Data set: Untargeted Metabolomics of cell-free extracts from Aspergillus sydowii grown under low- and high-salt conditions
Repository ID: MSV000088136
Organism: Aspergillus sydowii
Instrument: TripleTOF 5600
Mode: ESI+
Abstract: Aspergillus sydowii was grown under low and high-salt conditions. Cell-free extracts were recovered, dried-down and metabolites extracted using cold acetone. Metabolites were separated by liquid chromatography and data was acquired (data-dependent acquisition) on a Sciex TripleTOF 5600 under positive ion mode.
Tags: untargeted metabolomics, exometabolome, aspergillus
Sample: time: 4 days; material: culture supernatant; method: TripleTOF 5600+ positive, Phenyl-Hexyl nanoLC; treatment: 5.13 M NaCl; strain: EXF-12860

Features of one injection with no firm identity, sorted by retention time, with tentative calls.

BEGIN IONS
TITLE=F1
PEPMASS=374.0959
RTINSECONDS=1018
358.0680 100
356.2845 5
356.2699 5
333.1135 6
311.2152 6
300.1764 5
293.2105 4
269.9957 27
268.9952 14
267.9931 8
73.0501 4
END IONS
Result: Ranked ion formulas (unconfirmed): C15H18F2N3O4S+ (score 0.53, explains 49%). The first would be C15H17F2N3O4S as [M+H]+.

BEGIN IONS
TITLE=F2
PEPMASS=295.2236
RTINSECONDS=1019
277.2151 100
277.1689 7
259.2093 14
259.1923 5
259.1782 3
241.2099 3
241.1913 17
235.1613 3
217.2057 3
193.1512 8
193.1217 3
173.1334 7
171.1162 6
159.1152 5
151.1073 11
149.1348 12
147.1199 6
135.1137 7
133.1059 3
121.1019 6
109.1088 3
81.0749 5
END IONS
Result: Mass differences fit H2O to 277.2151. C18H31O3+; most likely C18H30O3 as [M+H]+. No structure assigned.

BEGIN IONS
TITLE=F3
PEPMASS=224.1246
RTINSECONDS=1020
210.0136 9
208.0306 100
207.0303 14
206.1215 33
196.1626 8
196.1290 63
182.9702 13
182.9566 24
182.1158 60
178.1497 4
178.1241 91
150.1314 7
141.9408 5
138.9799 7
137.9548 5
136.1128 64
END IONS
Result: Mass differences fit C2H2O to 182.1158.

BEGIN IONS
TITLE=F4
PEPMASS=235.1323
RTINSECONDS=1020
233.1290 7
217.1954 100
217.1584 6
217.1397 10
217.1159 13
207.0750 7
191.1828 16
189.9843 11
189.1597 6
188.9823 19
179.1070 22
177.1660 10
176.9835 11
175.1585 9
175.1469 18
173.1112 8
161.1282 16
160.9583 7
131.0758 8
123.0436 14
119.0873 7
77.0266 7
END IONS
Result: Tentative composition C14H19O3+. This spectrum alone may not be enough to confirm it.

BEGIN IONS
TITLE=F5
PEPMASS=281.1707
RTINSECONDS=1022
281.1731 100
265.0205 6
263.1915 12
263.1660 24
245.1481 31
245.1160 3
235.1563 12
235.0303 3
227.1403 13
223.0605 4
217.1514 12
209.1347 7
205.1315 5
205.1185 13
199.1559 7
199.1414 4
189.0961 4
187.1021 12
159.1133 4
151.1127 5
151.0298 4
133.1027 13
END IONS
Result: Mass differences fit 3 H2O to 227.1403. Tentative composition C16H25O4+. A better scan would help confirm this.

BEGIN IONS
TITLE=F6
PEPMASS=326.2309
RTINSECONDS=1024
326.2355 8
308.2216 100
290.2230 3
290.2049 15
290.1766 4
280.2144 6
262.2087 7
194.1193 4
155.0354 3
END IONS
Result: Mass differences fit H2O to 308.2216. Tentative composition C18H32NO4+. This ion alone may not settle the call.

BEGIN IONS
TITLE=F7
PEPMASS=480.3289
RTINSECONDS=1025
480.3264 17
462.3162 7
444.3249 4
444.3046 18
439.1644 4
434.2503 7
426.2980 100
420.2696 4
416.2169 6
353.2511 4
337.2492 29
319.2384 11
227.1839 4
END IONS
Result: Mass differences fit 3 H2O to 426.2980. Ranked ion formulas (unconfirmed): C25H47NNaO6+ (score 0.09, explains 62%).

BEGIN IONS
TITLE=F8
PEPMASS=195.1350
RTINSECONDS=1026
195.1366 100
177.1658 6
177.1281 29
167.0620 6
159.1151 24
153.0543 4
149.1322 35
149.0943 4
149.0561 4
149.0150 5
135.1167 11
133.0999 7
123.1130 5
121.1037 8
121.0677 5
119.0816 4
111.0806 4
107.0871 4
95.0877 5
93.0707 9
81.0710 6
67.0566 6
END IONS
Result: Mass differences fit 2 H2O to 159.1151, C2H6O to 149.0943. Composition C12H19O2+; not identified further. A better scan would help confirm this.

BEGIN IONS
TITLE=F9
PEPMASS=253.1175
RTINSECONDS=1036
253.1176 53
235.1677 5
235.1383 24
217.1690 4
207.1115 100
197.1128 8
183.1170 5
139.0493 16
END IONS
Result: Tentative composition C12H17N2O4+. A better scan would help confirm this.

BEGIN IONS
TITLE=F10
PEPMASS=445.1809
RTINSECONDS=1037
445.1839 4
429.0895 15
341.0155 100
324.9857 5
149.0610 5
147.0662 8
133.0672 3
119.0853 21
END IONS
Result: Reads as siloxane background ion.

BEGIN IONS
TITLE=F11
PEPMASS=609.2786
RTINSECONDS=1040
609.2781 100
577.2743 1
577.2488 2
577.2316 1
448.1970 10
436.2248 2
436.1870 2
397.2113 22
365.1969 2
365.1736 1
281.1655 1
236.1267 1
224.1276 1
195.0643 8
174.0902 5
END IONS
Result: [M+H]+ of C33H40N2O9; best candidate, uncertain: Reserpine, COC(=O)C1C2CC3c4[nH]c5cc(OC)ccc5c4CCN3CC2CC(OC(=O)c2cc(OC)c(OC)c(OC)c2)C1OC.
Candidates for C33H40N2O9 [M+H]+, with the chance of each: Reserpine, COC(=O)C1C2CC3c4[nH]c5cc(OC)ccc5c4CCN3CC2CC(OC(=O)c2cc(OC)c(OC)c(OC)c2)C1OC: 69%; Methoserpidine, COC(=O)C1C2CC3c4[nH]c5ccc(OC)cc5c4CCN3CC2CC(OC(=O)c2cc(OC)c(OC)c(OC)c2)C1OC: 7%; something else: 24%

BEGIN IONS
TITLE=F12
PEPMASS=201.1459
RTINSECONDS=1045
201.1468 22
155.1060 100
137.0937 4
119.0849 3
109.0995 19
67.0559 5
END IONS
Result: Mass differences fit C2H6O to 155.1060. Ranked ion formulas (unconfirmed): C11H21O3+ (score 0.51, explains 40%). The first would be C11H20O3 as [M+H]+.

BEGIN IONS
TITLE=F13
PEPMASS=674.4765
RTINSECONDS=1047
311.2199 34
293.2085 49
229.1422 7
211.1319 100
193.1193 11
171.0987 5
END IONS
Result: Tentative composition C36H68NO10+. This ion alone may not settle the call.

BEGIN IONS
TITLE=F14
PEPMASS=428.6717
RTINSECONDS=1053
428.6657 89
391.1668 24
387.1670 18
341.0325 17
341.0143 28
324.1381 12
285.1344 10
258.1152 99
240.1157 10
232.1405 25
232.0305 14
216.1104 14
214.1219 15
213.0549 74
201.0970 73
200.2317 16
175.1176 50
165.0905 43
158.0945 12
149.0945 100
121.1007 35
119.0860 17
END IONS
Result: Small ions: 121.1007 C9H13+, 119.0860 C9H11+.

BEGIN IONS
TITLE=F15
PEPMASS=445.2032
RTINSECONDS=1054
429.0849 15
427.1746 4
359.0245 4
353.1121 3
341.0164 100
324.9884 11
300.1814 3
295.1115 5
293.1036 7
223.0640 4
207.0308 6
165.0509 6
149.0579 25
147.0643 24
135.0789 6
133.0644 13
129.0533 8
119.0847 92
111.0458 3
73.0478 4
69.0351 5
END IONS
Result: Tentative composition C21H33O10+. This spectrum alone may not be enough to confirm it. Some main peaks are unassigned, so the spectrum may be mixed.
